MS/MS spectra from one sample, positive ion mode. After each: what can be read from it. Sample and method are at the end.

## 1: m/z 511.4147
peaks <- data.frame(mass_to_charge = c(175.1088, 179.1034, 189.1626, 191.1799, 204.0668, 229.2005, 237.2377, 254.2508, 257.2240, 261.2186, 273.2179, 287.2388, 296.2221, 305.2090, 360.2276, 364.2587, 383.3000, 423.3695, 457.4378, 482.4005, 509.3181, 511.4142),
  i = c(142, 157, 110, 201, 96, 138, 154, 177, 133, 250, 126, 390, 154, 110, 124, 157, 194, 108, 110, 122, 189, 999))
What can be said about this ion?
Ion formula probably C34H55O3+. This scan alone may not settle the call. Some main peaks are unassigned, so the spectrum may be mixed. Retention time: 618 s.

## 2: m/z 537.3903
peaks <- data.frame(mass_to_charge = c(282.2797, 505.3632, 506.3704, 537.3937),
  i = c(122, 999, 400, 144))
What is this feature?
Ion formula probably C33H54NaO4+. Estimated probability 0.62. Retention time: 608 s.
Assigned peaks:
- 537.3937 C33H54NaO4+ precursor
- 506.3704 C32H51NaO3+•
- 505.3632 C32H50NaO3+ (CH4O lost)

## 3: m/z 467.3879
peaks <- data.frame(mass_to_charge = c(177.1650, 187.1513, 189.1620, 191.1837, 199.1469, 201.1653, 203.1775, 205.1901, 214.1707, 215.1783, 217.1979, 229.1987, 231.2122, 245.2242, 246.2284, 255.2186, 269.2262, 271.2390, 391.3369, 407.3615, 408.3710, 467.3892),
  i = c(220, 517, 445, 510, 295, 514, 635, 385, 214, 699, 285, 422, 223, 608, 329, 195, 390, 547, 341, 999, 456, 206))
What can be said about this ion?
Composition C32H51O2+; not identified further. Retention time: 594 s.

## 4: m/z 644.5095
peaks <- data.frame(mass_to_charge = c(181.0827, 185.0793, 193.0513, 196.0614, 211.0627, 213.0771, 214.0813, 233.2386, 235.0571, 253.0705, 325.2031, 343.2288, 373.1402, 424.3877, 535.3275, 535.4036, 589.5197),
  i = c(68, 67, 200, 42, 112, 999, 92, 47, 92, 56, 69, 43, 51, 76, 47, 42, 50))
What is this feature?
Ion formula probably C36H70NO8+. This scan alone may not settle the call. Retention time: 620 s.

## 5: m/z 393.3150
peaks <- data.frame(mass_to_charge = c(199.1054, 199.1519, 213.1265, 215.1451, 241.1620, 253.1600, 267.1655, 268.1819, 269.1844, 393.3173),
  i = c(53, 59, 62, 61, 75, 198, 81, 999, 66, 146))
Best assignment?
Ion formula probably C28H41O+. Estimated probability 0.69. Retention time: 593 s.
Ranked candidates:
- Ergosterol peroxide, CC(C)C(C)C=CC(C)C1CCC2C1(C)CCC1C23C=CC2(CC(O)CCC12C)OO3 as [M+H-2H2O]+: 0.25
- CC(C)C(C)C=CC(C)C1CCC2C3C=CC4=CC(=O)CCC4(C)C3=CCC12C as [M+H]+: 0.03
- CC(C)C(C)C=CC(C)C1C=CC2C3=C(CCC21C)C1(C)CCC(=O)CC1=CC3 as [M+H]+ (in silico): 0.03
- something else: 0.69
Assigned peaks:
- 393.3173 C28H41O+ precursor
- 268.1819 C19H24O+•
- 213.1265 C15H17O+

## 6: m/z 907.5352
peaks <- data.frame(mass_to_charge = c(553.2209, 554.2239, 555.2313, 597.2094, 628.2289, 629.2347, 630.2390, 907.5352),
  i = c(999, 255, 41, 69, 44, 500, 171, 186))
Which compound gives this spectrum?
Ion formula probably C55H72N4NaO6+. Estimated probability 0.51. Retention time: 625 s.
Ranked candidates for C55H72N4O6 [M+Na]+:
- Pheophytin-b, C=Cc1c(C)c2cc3nc(c4c5[nH]c(cc6nc(cc1[nH]2)C(C=O)=C6CC)c(C)c5C(=O)C4C(=O)OC)C(CCC(=O)OCC=C(C)CCCC(C)CCCC(C)CCCC(C)C)C3C: 0.12
- something else: 0.88
Assigned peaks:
- 907.5352 C55H72N4NaO6+ precursor
- 629.2347 C35H34N4NaO6+
- 597.2094 C34H30N4NaO5+

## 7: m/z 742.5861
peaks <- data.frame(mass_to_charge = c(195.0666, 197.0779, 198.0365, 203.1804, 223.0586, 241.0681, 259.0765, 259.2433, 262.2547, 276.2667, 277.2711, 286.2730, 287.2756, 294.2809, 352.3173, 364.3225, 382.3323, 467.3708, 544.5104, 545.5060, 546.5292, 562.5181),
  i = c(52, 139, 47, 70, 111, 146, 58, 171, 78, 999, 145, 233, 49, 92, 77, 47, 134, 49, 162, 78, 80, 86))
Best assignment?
Ion formula probably C42H80NO9+. This scan alone may not settle the call. Retention time: 597 s.

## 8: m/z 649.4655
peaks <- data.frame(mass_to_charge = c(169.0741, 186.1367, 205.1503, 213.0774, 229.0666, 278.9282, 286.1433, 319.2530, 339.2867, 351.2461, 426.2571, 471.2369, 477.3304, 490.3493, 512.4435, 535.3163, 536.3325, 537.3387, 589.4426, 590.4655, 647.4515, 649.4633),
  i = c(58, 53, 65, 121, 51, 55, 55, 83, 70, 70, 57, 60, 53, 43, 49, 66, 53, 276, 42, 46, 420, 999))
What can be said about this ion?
Ion formula probably C36H66NaO8+. This ion alone may not settle the call. Retention time: 620 s.

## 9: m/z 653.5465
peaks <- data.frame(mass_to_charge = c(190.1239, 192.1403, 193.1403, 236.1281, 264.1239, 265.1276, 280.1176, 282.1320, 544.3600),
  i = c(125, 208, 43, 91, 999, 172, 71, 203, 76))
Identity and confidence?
Ion formula probably C38H73N2O6+. This ion alone may not settle the call. Estimated probability 0.70. Retention time: 631 s.
Assigned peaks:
- 282.1320 C14H20NO5+
- 280.1176 C14H18NO5+
- 264.1239 C14H18NO4+
- 236.1281 C13H18NO3+

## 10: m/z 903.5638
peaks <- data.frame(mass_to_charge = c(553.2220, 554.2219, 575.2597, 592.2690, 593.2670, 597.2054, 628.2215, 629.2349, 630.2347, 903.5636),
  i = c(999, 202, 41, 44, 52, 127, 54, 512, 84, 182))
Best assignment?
C55H75N4O7+; most likely C55H74N4O7 as [M+H]+. No structure assigned. This scan alone may not settle the call. Estimated probability 0.74. Retention time: 627 s.
Assigned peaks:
- 903.5636 C55H75N4O7+ precursor
- 593.2670 C36H37N2O6+
- 592.2690 C37H38NO6+
- 553.2220 C34H33O7+

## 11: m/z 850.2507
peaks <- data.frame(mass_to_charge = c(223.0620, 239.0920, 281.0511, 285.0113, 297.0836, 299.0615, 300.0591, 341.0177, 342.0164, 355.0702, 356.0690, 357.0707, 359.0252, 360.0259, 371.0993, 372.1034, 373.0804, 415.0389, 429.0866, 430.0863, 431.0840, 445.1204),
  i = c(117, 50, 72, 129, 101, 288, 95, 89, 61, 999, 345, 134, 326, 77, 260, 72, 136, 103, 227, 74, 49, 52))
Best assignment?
Reads as siloxane background ion. Estimated probability 0.95. Retention time: 628 s.

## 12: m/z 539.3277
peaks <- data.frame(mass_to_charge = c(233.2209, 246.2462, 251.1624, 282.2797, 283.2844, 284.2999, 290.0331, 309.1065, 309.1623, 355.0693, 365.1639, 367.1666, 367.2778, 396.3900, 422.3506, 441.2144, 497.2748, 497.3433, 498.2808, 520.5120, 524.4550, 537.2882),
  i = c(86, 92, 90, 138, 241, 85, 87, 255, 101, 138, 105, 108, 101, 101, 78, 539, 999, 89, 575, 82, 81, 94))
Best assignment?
Composition C31H49NaO4P+; not identified further. This ion alone may not settle the call. Retention time: 591 s.

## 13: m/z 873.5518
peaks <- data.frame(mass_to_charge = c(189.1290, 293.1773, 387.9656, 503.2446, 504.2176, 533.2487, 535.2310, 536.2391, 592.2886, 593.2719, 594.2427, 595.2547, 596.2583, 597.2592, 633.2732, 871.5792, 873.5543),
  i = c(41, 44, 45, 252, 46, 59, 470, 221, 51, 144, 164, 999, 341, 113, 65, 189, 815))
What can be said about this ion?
Ion formula probably C54H73N4O6+. This scan alone may not settle the call. Estimated probability 0.72. Retention time: 606 s.
Assigned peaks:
- 873.5543 C54H73N4O6+ precursor
- 633.2732 C37H37N4O6+
- 595.2547 C34H35N4O6+
- 536.2391 C32H32N4O4+•
- 535.2310 C32H31N4O4+
- 504.2176 C33H30NO4+

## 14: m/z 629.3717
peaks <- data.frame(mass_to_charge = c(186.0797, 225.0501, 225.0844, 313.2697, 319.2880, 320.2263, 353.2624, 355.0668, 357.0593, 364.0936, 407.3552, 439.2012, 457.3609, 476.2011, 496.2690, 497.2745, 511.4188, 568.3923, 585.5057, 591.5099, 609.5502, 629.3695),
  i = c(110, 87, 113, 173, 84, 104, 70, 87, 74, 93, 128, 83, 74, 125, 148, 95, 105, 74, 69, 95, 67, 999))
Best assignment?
Ion formula probably C38H55NaO4P+. This ion alone may not settle the call. Retention time: 638 s.

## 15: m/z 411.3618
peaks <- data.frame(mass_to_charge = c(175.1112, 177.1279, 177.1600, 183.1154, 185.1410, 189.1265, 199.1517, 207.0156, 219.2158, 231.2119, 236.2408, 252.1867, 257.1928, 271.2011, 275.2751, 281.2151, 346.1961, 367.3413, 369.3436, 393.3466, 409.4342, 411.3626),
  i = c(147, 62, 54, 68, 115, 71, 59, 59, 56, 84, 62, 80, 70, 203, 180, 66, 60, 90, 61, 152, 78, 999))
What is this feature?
Composition C29H47O+; not identified further. This scan alone may not settle the call. Retention time: 634 s.

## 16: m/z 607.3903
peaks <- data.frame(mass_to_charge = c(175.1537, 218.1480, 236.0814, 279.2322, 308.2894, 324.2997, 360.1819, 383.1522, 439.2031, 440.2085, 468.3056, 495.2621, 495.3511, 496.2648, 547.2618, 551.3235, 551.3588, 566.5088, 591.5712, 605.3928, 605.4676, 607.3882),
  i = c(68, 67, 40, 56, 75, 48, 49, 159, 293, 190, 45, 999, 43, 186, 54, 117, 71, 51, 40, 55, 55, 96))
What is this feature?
Ion formula probably C38H56O4P+. This scan alone may not settle the call. Retention time: 637 s.

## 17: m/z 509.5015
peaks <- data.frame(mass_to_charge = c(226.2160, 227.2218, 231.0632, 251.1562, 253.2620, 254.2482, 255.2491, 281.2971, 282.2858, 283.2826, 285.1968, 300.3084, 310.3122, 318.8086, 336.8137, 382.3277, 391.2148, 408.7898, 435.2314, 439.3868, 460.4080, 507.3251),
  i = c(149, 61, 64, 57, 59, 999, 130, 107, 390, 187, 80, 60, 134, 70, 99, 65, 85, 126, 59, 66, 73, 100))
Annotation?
Ion formula probably C32H65N2O2+. This scan alone may not settle the call. Retention time: 637 s.

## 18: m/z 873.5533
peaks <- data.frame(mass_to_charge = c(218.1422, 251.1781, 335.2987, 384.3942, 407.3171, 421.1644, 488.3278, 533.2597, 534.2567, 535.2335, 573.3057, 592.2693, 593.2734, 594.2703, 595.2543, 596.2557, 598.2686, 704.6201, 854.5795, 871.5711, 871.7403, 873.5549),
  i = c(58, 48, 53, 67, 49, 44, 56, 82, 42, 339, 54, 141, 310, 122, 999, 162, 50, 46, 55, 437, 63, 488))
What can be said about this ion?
Ion formula probably C54H73N4O6+. This scan alone may not settle the call. Estimated probability 0.72. Retention time: 618 s.
Assigned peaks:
- 873.5549 C54H73N4O6+ precursor
- 595.2543 C34H35N4O6+
- 594.2703 C36H38N2O6+•
- 593.2734 C35H37N4O5+
- 592.2693 C37H38NO6+
- 573.3057 C33H41N4O5+
- 535.2335 C32H31N4O4+
- 488.3278 C31H42N3O2+
- 384.3942 C23H50N3O+
- 251.1781 C19H23+

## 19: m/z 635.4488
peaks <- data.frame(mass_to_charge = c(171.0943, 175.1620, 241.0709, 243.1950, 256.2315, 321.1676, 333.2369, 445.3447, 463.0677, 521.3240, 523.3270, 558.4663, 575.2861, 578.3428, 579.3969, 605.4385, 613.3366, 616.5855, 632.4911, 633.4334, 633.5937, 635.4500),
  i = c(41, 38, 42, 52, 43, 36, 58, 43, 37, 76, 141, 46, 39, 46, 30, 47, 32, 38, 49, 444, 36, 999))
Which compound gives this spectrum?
Ion formula probably C35H64NaO8+. This ion alone may not settle the call. Retention time: 610 s.

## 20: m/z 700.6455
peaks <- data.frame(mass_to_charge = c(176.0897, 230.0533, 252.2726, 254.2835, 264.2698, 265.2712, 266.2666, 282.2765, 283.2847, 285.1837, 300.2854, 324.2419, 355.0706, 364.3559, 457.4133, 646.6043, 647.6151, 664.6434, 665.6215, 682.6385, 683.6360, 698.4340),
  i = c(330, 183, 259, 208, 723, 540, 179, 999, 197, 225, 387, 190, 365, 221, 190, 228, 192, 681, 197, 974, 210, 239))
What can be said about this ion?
Ion formula probably C42H86NO6+. Retention time: 596 s.

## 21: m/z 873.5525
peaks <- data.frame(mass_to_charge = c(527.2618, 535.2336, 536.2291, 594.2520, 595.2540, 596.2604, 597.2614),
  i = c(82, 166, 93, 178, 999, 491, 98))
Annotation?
Ion formula probably C54H73N4O6+. This scan alone may not settle the call. Estimated probability 0.74. Retention time: 639 s.
Ranked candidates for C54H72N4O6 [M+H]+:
- CCC1=C(C)c2cc3[nH]c(cc4nc(c5c6[nH]c(cc1n2)c(C)c6C(=O)C5C(=O)OC)C(CCC(=O)OCC=C(C)CCCC(C)CCCC(C)CCCC(C)C)C4C)c(C)c3C=O: 0.12
- something else: 0.88
Assigned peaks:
- 595.2540 C34H35N4O6+
- 535.2336 C32H31N4O4+

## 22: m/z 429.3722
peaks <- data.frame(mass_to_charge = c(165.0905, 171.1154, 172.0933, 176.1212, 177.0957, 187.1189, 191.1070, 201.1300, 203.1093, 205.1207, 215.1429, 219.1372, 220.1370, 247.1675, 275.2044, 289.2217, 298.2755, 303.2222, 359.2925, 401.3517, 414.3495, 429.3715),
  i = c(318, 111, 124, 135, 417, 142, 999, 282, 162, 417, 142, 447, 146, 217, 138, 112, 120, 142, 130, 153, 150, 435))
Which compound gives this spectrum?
Composition C29H49O2+; not identified further. Retention time: 603 s.

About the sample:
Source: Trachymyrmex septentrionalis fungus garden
Mass spectrometer: maXis
Study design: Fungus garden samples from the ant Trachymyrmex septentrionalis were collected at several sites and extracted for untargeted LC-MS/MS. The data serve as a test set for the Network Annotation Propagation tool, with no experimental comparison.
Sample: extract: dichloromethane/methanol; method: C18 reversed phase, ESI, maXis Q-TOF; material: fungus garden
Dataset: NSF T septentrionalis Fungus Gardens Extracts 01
